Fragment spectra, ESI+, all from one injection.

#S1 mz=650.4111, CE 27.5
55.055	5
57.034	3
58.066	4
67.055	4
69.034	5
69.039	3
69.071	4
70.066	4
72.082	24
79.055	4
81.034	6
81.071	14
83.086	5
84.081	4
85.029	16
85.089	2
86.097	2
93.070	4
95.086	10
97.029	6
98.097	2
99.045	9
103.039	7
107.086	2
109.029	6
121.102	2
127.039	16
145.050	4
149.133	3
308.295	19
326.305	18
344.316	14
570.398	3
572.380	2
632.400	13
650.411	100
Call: C32H60NO12+; most likely C32H59NO12 as [M+H]+. No structure assigned.
Fragment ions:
- 55.055 = C4H7+
- 57.034 = C3H5O+
- 58.066 = C3H8N+
- 67.055 = C5H7+
- 69.034 = C4H5O+
- 69.071 = C5H9+
- 70.066 = C4H8N+
- 72.082 = C4H10N+
- 79.055 = C6H7+
- 81.034 = C5H5O+
- 81.071 = C6H9+
- 83.086 = C6H11+
- 84.081 = C5H10N+
- 85.029 = C4H5O2+
- 86.097 = C5H12N+
- 93.070 = C7H9+
- 95.086 = C7H11+
- 97.029 = C5H5O2+
- 98.097 = C6H12N+
- 99.045 = C5H7O2+
- 103.039 = C4H7O3+
- 107.086 = C8H11+
- 109.029 = C6H5O2+
- 121.102 = C9H13+
- 127.039 = C6H7O3+
- 145.050 = C6H9O4+
- 149.133 = C11H17+
- 308.295 = C20H38NO+
- 326.305 = C20H40NO2+
- 344.316 = C20H42NO3+
- 572.380 = C30H54NO9+
- 632.400 = C32H58NO11+
- 650.411 = C32H60NO12+ (precursor)

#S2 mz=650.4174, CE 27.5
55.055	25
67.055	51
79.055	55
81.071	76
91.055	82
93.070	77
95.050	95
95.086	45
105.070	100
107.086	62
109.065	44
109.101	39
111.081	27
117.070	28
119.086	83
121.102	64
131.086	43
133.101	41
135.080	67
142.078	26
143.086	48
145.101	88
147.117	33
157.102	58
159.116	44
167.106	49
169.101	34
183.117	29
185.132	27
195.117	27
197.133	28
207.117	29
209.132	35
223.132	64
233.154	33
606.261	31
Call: Small ions: 169.101 C13H13+, 157.102 C12H13+, 147.117 C11H15+, 145.101 C11H13+, 143.086 C11H11+, 135.080 C9H11O+, 133.101 C10H13+, 131.086 C10H11+, 121.102 C9H13+, 119.086 C9H11+, 117.070 C9H9+, 111.081 C7H11O+, 109.101 C8H13+, 109.065 C7H9O+, 107.086 C8H11+, 105.070 C8H9+, 95.086 C7H11+, 95.050 C6H7O+, 93.070 C7H9+, 91.055 C7H7+, 81.071 C6H9+.

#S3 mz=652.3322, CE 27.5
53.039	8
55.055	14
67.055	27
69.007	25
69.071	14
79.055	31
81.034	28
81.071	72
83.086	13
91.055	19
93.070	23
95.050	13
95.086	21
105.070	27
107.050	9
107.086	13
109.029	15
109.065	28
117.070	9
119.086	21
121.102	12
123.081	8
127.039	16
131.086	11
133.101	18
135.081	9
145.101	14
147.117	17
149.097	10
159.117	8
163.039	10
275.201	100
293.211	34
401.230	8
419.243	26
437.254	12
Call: Tentative composition C33H50NO12+.
Fragment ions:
- 53.039 = C4H5+
- 55.055 = C4H7+
- 67.055 = C5H7+
- 69.071 = C5H9+
- 79.055 = C6H7+
- 81.034 = C5H5O+
- 81.071 = C6H9+
- 83.086 = C6H11+
- 91.055 = C7H7+
- 93.070 = C7H9+
- 95.050 = C6H7O+
- 95.086 = C7H11+
- 105.070 = C8H9+
- 107.050 = C7H7O+
- 107.086 = C8H11+
- 109.029 = C6H5O2+
- 109.065 = C7H9O+
- 117.070 = C9H9+
- 119.086 = C9H11+
- 121.102 = C9H13+
- 123.081 = C8H11O+
- 127.039 = C6H7O3+
- 131.086 = C10H11+
- 133.101 = C10H13+
- 135.081 = C9H11O+
- 145.101 = C11H13+
- 147.117 = C11H15+
- 149.097 = C10H13O+
- 159.117 = C12H15+
- 163.039 = C9H7O3+
- 275.201 = C18H27O2+
- 293.211 = C18H29O3+
- 419.243 = C24H35O6+
- 437.254 = C24H37O7+
